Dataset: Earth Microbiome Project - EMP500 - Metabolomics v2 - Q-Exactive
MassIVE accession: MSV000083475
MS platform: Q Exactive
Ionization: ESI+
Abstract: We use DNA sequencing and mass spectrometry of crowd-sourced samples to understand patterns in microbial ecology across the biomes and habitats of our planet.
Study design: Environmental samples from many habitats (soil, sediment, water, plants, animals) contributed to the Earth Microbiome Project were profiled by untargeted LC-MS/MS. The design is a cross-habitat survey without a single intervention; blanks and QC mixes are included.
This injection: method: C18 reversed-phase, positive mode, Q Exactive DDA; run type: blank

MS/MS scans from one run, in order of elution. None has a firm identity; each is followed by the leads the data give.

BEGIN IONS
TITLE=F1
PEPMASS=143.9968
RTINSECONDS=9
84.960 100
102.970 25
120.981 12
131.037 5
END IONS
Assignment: Reads as inorganic or metal-containing ion. (p = 0.80)

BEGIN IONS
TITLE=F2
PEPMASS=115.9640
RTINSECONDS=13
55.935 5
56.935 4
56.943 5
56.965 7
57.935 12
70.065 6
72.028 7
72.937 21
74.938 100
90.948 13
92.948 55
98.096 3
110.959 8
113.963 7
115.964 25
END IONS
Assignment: Reads as inorganic or metal-containing ion. (p = 0.80)

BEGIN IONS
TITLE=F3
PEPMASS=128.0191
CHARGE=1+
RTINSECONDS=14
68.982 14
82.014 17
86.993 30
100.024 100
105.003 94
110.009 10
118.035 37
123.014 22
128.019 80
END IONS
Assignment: Likely magnesium adduct ion: MgC3H6NO3+. (p = 0.73)

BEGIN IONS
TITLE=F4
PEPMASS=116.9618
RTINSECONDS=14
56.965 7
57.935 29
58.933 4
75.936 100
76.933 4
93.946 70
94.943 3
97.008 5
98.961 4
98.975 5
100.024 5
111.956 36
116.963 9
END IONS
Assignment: Reads as inorganic or metal-containing ion. (p = 0.80)

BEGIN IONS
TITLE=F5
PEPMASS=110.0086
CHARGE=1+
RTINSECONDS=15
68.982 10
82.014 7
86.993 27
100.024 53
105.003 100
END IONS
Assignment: Likely magnesium adduct ion: MgC3H4NO2+. (p = 0.96)

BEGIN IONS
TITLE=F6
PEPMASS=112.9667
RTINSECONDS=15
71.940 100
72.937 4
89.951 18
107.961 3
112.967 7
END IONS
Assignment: Reads as inorganic or metal-containing ion. (p = 0.80)

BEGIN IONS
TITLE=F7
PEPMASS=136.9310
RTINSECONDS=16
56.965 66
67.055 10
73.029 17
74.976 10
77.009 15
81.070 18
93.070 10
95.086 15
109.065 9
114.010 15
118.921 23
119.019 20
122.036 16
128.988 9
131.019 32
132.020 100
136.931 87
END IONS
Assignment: Losses from the precursor: H2O to 118.921, HPO3 to 56.965.

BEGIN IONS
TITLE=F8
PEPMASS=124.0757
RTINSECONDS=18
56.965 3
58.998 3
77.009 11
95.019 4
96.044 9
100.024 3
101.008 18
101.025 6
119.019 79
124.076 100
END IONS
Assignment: Likely formula C7H9NO ([M+H]+, ion C7H10NO+).

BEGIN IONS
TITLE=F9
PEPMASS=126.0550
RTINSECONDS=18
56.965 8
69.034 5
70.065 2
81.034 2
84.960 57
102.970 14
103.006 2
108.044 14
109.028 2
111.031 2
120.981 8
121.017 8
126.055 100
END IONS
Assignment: The ion is C6H8NO2+.

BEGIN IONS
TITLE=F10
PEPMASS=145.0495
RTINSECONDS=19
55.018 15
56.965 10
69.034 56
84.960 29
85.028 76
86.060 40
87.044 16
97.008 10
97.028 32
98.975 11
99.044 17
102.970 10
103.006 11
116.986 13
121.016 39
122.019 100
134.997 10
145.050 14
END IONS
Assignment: The ion is C6H9O4+.

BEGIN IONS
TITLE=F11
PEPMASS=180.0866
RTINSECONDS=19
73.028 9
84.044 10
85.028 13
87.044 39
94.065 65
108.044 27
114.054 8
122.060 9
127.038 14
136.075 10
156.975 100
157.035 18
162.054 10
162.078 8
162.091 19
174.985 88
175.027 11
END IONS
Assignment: Best ion formula, uncertain: C6H14NO5+.

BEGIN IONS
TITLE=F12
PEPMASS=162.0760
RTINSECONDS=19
58.066 26 C3H8N+
59.073 20
60.081 85 C3H10N+
70.065 95 C4H8N+ (C2H4O4 lost)
72.045 29 C3H6NO+ (C3H6O3 lost)
84.045 41 C4H6NO+ (C2H6O3 lost)
85.028 37 C4H5O2+ (C2H7NO2 lost)
98.060 22 C5H8NO+ (CH2O2 + H2O lost)
102.091 27
103.039 94 C4H7O3+ (C2H5NO lost)
105.033 58
112.087 23
114.055 56 C5H8NO2+ (CH4O2 lost)
118.086 51 C5H12NO2+ (CO2 lost)
144.066 23 C6H10NO3+ (H2O lost)
156.975 100
157.035 17
162.077 65 C6H12NO4+ (precursor)
END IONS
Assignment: The ion is C6H12NO4+. (p = 1.00).
Chance of each structure for C6H13NO5 [M+H-H2O]+: Glucosamine, NC1C(O)OC(CO)C(O)C1O (14%); 2-amino-6-(hydroxymethyl)oxane-3,4,5-triol, NC1OC(CO)C(O)C(O)C1O (11%); 3-amino-3-deoxy-glucopyranose, NC1C(O)C(O)OC(CO)C1O (7%); not listed (68%)

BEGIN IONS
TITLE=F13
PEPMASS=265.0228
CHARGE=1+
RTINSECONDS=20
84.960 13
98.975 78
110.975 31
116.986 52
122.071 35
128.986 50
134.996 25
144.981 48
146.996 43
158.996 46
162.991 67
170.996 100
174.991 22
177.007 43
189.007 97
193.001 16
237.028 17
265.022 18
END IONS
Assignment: Likely calcium adduct ion: CaC7H13O8+. (p = 0.97)

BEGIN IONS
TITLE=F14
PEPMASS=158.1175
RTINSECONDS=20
57.070 3 C4H9+
58.066 39 C3H8N+
81.070 1
85.065 3 C5H9O+ (C3H7NO lost)
102.091 8 C5H12NO+ (C3H4O lost)
116.986 1
123.117 8
125.002 2
140.034 2
140.143 1
158.117 100 C8H16NO2+ (precursor)
END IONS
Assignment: Likely formula C8H15NO2 ([M+H]+, ion C8H16NO2+). (p = 0.71).
Chance of each structure for C8H15NO2 [M+H]+: N-(3-hydroxypropyl)-3-methylbut-2-enamide, CC(C)=CC(=O)NCCCO (6%); N-(3-hydroxypropyl)-2-methylbut-2-enamide, CC=C(C)C(=O)NCCCO (4%); not listed (90%)

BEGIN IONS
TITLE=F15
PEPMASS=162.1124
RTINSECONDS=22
58.066 6 C3H8N+
60.081 14 C3H10N+
70.065 27 C4H8N+ (C3H8O3 lost)
84.044 7 C4H6NO+ (C3H10O2 lost)
85.028 6 C4H5O2+ (C3H11NO lost)
85.065 4 C5H9O+ (C2H7NO2 lost)
86.096 4 C5H12N+ (C2H4O3 lost)
98.060 5 C5H8NO+ (C2H8O2 lost)
103.039 12 C4H7O3+ (C3H9N lost)
105.033 39
112.087 4
114.055 8 C5H8NO2+ (C2H8O lost)
118.086 5 C5H12NO2+ (C2H4O lost)
120.081 4
144.065 5
144.113 5
156.975 13
162.112 100 C7H16NO3+ (precursor)
END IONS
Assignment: The ion is C7H16NO3+. (p = 0.93)

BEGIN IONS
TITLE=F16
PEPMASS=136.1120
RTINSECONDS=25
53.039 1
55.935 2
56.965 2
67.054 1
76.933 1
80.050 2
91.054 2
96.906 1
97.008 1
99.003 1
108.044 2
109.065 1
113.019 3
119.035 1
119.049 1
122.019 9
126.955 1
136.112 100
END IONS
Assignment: The ion is C9H14N+.

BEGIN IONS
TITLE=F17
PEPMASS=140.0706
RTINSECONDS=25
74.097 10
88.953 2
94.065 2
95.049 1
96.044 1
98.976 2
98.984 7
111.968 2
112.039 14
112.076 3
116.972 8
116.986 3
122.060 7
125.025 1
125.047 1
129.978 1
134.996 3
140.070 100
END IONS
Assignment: The ion is C7H10NO2+. A better scan would help confirm this.

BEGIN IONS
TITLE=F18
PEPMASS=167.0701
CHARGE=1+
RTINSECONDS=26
69.045 7
79.054 6 C6H7+ (C3H4O3 lost)
84.960 13
93.070 8 C7H9+ (C2H2O3 lost)
107.049 10 C7H7O+ (C2H4O2 lost)
107.085 8
109.065 9 C7H9O+ (C2H2O2 lost)
121.065 13 C8H9O+ (CH2O2 lost)
121.101 5
123.044 9 C7H7O2+ (C2H4O lost)
124.051 4 C7H8O2+•
125.059 12 C7H9O2+ (C2H2O lost)
125.096 5
135.044 5 C8H7O2+ (CH4O lost)
149.023 12
149.060 7 C9H9O2+ (H2O lost)
149.095 4
167.070 100 C9H11O3+ (precursor)
END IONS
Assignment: Likely formula C9H10O3 ([M+H]+, ion C9H11O3+). (p = 0.90).
Chance of each structure: Vanylglycol, COc1cc(C(O)CO)ccc1O as [M+H-H2O]+ (10%); 2-methoxy-3,5-dimethylcyclohexa-2,5-diene-1,4-dione, COC1=C(C)C(=O)C(C)=CC1=O as [M+H]+ (7%); methyltetrahydrophthalic anhydride, CC12CC=CCC1C(=O)OC2=O as [M+H]+ (6%); 3,4-Dihydroxyphenylacetone, CC(=O)Cc1ccc(O)c(O)c1 as [M+H]+ (4%); not listed (73%)

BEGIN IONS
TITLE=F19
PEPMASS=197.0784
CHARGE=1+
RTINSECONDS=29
55.054 5 C4H7+
70.038 6
81.070 6 C6H9+
91.054 6 C7H7+
93.119 5
95.049 6 C6H7O+
109.065 28 C7H9O+ (CH5NaO3 lost)
119.049 7 C8H7O+ (H7NaO3 lost)
133.028 13
137.059 69 C8H9O2+ (H5NaO2 lost)
151.076 8
165.054 24
197.078 100 C8H14NaO4+ (precursor)
END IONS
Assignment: Best ion formula, uncertain: C8H14NaO4+. (p = 0.50).
Chance of each structure for C8H14O4 [M+Na]+: Suberic acid, O=C(O)CCCCCCC(=O)O (16%); not listed (84%)

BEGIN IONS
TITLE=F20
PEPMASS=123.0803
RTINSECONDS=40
55.018 7 C3H3O+ (C5H8 lost)
55.055 7 C4H7+ (C4H4O lost)
55.935 6
67.055 54 C5H7+ (C3H4O lost)
72.937 70
79.054 47 C6H7+ (C2H4O lost)
81.034 7 C5H5O+ (C3H6 lost)
81.070 28 C6H9+ (C2H2O lost)
88.023 5
90.948 38
93.070 11 C7H9+ (CH2O lost)
95.049 54 C6H7O+ (C2H4 lost)
95.085 42 C7H11+ (CO lost)
100.024 11
105.033 14
108.958 10
113.964 11
123.080 100 C8H11O+ (precursor)
END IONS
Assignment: The ion is C8H11O+. (p = 1.00)

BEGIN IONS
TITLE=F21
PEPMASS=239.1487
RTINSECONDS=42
89.060 100 C4H9O2+ (piece *CCOCCO)
107.070 4
133.086 30 C6H13O3+ (piece *CCOCCOCCO)
177.111 3
195.124 3
239.148 8 C10H23O6+ (precursor)
END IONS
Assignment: [M+H]+ of C10H22O6, probably pentaethylene glycol, OCCOCCOCCOCCOCCO. Likely class: Organooxygen compounds. (p = 0.90).
Chance of each structure for C10H22O6 [M+H]+: pentaethylene glycol, OCCOCCOCCOCCOCCO (90%); not listed (10%)

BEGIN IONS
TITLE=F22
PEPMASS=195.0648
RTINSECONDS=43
79.054 17 C6H7+
89.060 19
107.049 28 C7H7O+ (C3H4O3 lost)
121.065 13 C8H9O+ (C2H2O3 lost)
125.060 12 C7H9O2+ (C3H2O2 lost)
133.028 40 C8H5O2+ (C2H6O2 lost)
135.044 45 C8H7O2+ (C2H4O2 lost)
136.047 41
137.059 11 C8H9O2+ (C2H2O2 lost)
149.060 26 C9H9O2+ (CH2O2 lost)
149.096 14
150.031 20 C8H6O3+•
151.039 11 C8H7O3+ (C2H4O lost)
153.054 31 C8H9O3+ (C2H2O lost)
163.039 14 C9H7O3+ (CH4O lost)
165.055 100 C9H9O3+ (CH2O lost)
177.054 21 C10H9O3+ (H2O lost)
195.064 18 C10H11O4+ (precursor)
END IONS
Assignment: Likely formula C10H10O4 ([M+H]+, ion C10H11O4+). (p = 0.80)

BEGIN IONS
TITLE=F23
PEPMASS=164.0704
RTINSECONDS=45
69.034 4
96.044 4
105.033 43 C7H5O+ (C2H5NO lost)
106.037 100
108.044 15 C6H6NO+ (C3H4O lost)
113.964 3
136.075 49 C8H10NO+ (CO lost)
146.060 17 C9H8NO+ (H2O lost)
164.069 13 C9H10NO2+ (precursor)
END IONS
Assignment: The ion is C9H10NO2+. (p = 0.95)

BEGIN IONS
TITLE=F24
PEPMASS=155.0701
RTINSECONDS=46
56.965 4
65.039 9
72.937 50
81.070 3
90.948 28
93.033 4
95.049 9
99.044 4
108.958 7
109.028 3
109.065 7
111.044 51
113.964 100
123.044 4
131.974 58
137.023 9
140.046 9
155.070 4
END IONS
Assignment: Likely formula C8H10O3 ([M+H]+, ion C8H11O3+). Some main peaks are unassigned, so the spectrum may be mixed.

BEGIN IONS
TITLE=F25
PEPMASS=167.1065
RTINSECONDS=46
79.054 61 C6H7+ (C4H8O2 lost)
81.070 19 C6H9+ (C4H6O2 lost)
84.960 29
91.054 14 C7H7+ (C3H8O2 lost)
93.070 30 C7H9+ (C3H6O2 lost)
95.049 17 C6H7O+ (C4H8O lost)
97.065 20 C6H9O+ (C4H6O lost)
107.049 100 C7H7O+ (C3H8O lost)
107.085 24 C8H11+ (C2H4O2 lost)
109.065 32 C7H9O+ (C3H6O lost)
111.080 16 C7H11O+ (C3H4O lost)
121.065 89 C8H9O+ (C2H6O lost)
125.060 47 C7H9O2+ (C3H6 lost)
135.044 64
139.075 24 C8H11O2+ (C2H4 lost)
149.023 28
149.060 77
167.106 27 C10H15O2+ (precursor)
END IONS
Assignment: Likely formula C10H14O2 ([M+H]+, ion C10H15O2+). (p = 0.74)
